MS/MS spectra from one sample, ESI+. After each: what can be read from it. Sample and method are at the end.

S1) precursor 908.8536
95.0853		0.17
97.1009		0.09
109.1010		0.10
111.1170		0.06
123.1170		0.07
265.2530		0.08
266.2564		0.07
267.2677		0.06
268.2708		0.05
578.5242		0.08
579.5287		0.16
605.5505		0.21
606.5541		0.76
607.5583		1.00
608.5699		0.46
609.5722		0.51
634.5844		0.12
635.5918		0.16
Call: Best ion formula, uncertain: C57H112NO6+. The selected precursor is its M+2 isotope peak. Eluted at 29.3 min.

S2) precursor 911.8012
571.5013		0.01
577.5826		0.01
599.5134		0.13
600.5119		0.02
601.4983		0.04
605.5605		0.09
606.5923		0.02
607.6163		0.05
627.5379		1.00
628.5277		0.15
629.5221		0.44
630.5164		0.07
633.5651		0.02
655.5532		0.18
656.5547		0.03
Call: Composition C57H108NaO6+; not identified further. This scan alone may not settle the call. Eluted at 29.3 min.

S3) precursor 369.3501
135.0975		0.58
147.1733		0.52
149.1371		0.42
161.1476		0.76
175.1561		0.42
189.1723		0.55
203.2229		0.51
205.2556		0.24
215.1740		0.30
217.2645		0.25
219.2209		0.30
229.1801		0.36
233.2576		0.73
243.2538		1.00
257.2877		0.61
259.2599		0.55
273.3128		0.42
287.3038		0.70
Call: Best ion formula, uncertain: C27H45+. This scan alone may not settle the call. Much of the strong signal is not assigned to this ion. Eluted at 29.2 min.

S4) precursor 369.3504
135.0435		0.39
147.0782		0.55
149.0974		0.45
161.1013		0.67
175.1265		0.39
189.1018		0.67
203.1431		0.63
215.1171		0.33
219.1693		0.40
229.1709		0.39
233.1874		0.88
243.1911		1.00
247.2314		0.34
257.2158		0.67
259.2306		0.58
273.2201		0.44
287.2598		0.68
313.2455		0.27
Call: Composition C27H45+; not identified further. This scan alone may not settle the call. Much of the strong signal is not assigned to this ion. Eluted at 29.3 min.

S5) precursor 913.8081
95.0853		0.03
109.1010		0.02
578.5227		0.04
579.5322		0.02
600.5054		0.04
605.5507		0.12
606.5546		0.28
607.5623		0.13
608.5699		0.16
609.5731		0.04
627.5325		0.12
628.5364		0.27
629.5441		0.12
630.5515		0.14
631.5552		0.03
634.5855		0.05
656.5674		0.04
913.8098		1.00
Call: Low-mass fragments fit 109.1010 C8H13+, 95.0853 C7H11+. No confident formula. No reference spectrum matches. Eluted at 29.3 min.

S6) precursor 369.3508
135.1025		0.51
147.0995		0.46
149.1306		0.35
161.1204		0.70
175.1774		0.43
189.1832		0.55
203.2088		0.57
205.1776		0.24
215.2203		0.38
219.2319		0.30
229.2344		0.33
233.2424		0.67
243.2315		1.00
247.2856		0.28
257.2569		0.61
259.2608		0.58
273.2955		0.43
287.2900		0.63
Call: Composition C27H45+; not identified further. This scan alone may not settle the call. Much of the strong signal is not assigned to this ion. Eluted at 29.0 min.

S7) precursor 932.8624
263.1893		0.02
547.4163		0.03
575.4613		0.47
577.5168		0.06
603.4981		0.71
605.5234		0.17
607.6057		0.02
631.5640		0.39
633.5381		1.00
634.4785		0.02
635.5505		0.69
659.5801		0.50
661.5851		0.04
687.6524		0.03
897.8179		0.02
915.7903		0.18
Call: Best ion formula, uncertain: C59H114NO6+. Eluted at 29.4 min.

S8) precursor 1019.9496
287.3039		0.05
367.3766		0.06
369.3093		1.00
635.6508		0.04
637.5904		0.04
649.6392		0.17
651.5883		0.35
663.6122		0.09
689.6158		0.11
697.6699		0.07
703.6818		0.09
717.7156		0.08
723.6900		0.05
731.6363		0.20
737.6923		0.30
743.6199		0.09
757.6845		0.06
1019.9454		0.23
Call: Best ion formula, uncertain: C72H123O2+. This scan alone may not settle the call. Much of the strong signal is not assigned to this ion. Eluted at 29.1 min.

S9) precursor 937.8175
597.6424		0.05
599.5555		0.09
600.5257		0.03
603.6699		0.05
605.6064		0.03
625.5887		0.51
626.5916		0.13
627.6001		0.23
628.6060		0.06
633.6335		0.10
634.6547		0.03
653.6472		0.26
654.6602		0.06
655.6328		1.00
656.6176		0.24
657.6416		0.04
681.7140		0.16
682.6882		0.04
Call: Composition C59H110NaO6+; not identified further. This scan alone may not settle the call. Eluted at 29.3 min.

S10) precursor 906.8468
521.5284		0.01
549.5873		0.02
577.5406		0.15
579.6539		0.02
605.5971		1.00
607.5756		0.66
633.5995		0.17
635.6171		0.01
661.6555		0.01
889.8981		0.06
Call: Best ion formula, uncertain: C57H112NO6+. Eluted at 29.4 min.

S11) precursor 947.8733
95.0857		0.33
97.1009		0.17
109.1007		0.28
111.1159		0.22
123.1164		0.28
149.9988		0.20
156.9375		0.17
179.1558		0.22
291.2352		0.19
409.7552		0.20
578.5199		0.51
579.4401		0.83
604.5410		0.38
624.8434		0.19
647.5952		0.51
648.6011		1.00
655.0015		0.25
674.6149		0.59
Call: Best ion formula, uncertain: C59H115N2O6+. This ion alone may not settle the call. Eluted at 29.4 min.

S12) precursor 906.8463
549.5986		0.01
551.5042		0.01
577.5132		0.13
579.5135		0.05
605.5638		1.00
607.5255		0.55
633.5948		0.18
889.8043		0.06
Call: Composition C57H112NO6+; not identified further. Eluted at 29.3 min.

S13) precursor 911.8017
95.0852		0.01 C7H11+
97.1009		0.01 C7H13+
109.1011		0.01 C8H13+
123.1170		0.01
265.2528		0.01 C18H33O+
267.2680		0.01 C18H35O+
577.5194		0.02 C37H69O4+
599.5010		0.02 C37H68NaO4+
605.5502		0.14
607.5665		0.08 C39H75O4+
627.5325		0.14 C39H72NaO4+
629.5475		0.07
633.5814		0.02
655.5642		0.02 C41H76NaO4+
911.8032		1.00 C57H108NaO6+ (precursor)
Call: Ion C57H108NaO6+, likely [M+Na]+ of C57H108O6; structure open. Likely class: Glycerolipids. Confidence 0.86. Eluted at 29.4 min.

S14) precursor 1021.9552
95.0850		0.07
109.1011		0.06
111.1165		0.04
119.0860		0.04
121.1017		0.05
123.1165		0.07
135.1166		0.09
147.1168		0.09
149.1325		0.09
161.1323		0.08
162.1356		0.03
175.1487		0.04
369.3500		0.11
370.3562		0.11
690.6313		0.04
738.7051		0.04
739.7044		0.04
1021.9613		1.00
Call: Best ion formula, uncertain: C72H123O2+. The selected precursor is its M+2 isotope peak. Confidence 0.62. Eluted at 29.2 min.

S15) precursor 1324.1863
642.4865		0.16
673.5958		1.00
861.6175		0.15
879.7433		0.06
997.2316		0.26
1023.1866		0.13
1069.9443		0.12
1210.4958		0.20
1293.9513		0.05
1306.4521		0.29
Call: Best ion formula, uncertain: C90H156NaO4+. This ion alone may not settle the call. Eluted at 29.1 min.

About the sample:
Sample origin: Homo sapiens
Acquired on: LTQ Velos ETD
Material: blood plasma
Method: LC-MS/MS lipidomics positive mode
Clinical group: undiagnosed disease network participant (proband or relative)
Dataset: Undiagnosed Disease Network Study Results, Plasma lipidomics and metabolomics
